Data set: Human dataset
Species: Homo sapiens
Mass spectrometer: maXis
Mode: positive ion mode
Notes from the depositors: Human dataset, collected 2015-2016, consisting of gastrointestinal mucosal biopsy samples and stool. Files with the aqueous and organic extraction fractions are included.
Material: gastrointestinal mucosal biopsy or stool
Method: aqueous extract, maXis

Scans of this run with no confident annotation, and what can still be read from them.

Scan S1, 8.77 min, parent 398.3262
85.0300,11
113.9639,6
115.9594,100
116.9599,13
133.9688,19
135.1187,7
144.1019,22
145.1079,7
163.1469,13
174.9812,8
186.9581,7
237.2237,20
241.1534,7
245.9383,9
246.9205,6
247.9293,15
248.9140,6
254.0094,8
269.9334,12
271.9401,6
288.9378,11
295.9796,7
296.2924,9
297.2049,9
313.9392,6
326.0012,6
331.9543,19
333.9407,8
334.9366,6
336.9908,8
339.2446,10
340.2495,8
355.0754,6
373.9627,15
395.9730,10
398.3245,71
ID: Ion formula probably C23H44NO4+. A better scan would help confirm this. Much of the strong signal is not assigned to this ion.

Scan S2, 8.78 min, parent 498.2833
98.9802,10
104.1136,12
109.1016,10 = C8H13+
123.1139,11
125.0958,12 = C8H13O+
155.0147,22
168.0208,10
170.9761,12
173.0202,11 = C3H10O6P+
184.0733,62 = C5H15NO4P+
185.0787,18
196.1167,10 = C7H18NO5+
237.1345,10
242.0357,10
260.2208,10 = C14H30NO3+
262.0742,11
279.9818,10
280.0117,10
280.2346,13
280.2645,14 = C18H34NO+
299.0410,10
301.0883,11
312.7060,10
313.2717,100 = C19H37O3+
314.2723,23
317.8271,10
319.8111,9
326.2730,27
357.0972,9
358.1083,10
421.2176,9
437.2082,9
447.1512,10
457.2450,9
467.8769,10
496.3267,15
ID: Ion formula probably C22H45NO9P+. Estimated probability 0.53.

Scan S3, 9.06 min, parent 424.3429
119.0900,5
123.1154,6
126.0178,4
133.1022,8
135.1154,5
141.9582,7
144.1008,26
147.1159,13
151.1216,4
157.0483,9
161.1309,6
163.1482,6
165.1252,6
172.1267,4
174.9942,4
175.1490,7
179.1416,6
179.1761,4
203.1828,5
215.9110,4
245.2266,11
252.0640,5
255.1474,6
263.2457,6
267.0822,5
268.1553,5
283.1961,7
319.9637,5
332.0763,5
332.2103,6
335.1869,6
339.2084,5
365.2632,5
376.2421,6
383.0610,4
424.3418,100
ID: Ion formula probably C25H46NO4+. A better scan would help confirm this.
